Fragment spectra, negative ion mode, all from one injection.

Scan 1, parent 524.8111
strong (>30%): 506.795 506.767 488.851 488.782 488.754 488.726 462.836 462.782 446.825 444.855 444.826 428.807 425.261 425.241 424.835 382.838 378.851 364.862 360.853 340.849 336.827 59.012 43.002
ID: Likely inorganic or metal-containing ion. Retention time: 9.8 min.

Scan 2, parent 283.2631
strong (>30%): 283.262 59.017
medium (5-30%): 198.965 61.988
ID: Best ion formula, uncertain: C18H35O2-. Retention time: 9.8 min.

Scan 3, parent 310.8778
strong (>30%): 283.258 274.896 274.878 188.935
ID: Likely inorganic or metal-containing ion. The spectrum may be mixed. Retention time: 9.8 min.

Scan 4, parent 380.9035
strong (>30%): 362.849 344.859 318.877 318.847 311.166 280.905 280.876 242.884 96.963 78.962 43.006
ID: Likely inorganic or metal-containing ion. The spectrum may be mixed. Retention time: 9.8 min.

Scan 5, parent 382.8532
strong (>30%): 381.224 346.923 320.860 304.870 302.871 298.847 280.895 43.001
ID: Likely inorganic or metal-containing ion. Retention time: 9.8 min.

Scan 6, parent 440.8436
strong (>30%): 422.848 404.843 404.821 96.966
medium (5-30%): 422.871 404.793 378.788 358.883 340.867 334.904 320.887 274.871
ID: Likely inorganic or metal-containing ion. Retention time: 9.8 min.

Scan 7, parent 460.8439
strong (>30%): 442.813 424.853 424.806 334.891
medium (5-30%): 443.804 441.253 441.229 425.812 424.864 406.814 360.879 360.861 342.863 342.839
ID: Likely inorganic or metal-containing ion. Retention time: 9.8 min.

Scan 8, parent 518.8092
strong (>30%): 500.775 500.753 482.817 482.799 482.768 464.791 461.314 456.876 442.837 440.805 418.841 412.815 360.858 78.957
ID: Likely inorganic or metal-containing ion. The spectrum may be mixed. Retention time: 9.8 min.

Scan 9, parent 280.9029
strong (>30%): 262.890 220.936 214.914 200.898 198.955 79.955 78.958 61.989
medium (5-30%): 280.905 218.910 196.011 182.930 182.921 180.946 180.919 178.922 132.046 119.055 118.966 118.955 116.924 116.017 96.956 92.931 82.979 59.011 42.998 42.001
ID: Likely inorganic or metal-containing ion. Retention time: 9.8 min.

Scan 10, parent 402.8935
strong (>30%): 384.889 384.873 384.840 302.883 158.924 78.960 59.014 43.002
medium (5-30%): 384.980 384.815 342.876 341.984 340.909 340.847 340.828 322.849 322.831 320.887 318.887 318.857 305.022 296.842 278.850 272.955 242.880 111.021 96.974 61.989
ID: Likely inorganic or metal-containing ion. The spectrum may be mixed. Retention time: 9.8 min.

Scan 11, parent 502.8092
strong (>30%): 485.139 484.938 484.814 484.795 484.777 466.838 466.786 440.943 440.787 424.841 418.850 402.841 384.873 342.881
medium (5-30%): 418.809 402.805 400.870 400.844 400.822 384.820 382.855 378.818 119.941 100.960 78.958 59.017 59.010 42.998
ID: Likely inorganic or metal-containing ion. Retention time: 9.9 min.

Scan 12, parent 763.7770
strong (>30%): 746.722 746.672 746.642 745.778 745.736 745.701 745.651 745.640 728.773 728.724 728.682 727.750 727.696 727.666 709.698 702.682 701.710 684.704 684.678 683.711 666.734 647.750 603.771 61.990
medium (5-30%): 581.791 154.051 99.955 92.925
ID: No confident formula. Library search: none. Retention time: 9.9 min.

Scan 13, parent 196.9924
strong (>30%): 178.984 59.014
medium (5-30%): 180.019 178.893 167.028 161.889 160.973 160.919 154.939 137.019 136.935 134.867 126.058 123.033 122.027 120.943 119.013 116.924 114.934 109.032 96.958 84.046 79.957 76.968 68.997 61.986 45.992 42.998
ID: Small ions: 59.014 C2H3O2-. No confident formula. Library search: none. The spectrum may be mixed. Retention time: 10.3 min.

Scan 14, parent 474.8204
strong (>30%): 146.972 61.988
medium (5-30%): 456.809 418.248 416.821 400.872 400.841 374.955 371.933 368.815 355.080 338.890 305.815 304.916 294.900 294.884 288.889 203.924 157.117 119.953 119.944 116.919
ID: Likely inorganic or metal-containing ion. Retention time: 10.9 min.

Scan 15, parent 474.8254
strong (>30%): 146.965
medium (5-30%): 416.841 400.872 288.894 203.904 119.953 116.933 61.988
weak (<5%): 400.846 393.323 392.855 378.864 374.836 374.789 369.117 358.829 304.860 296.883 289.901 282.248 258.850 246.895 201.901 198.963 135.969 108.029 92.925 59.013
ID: Likely inorganic or metal-containing ion. Retention time: 11.6 min.

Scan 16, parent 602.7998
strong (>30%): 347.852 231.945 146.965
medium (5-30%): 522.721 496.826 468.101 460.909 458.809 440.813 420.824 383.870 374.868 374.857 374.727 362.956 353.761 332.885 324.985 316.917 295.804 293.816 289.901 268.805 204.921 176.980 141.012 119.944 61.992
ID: Likely inorganic or metal-containing ion. Retention time: 11.8 min.

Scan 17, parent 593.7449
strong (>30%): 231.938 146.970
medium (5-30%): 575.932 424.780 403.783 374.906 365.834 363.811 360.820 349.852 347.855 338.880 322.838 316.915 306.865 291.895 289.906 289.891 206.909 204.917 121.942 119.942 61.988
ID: Likely inorganic or metal-containing ion. Retention time: 11.9 min.

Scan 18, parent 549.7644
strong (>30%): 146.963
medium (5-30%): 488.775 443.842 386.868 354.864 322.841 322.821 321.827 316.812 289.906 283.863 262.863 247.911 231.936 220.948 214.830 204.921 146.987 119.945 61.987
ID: Likely inorganic or metal-containing ion. Retention time: 11.9 min.

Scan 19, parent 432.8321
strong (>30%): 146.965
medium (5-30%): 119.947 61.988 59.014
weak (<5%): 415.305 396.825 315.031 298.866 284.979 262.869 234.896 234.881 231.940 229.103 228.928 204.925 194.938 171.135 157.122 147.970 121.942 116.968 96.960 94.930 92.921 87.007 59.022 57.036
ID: Likely inorganic or metal-containing ion. The spectrum may be mixed. Retention time: 12.0 min.

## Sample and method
Organism or sample type: Homo sapiens
Mass spectrometer: ABI Sciex 6600 TripleTOF
Preparation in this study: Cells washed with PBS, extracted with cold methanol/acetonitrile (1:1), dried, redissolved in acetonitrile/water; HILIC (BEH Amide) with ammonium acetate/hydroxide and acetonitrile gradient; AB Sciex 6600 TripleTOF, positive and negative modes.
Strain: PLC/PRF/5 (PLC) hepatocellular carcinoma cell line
Genotype: wild type
Material: Cultured cells
This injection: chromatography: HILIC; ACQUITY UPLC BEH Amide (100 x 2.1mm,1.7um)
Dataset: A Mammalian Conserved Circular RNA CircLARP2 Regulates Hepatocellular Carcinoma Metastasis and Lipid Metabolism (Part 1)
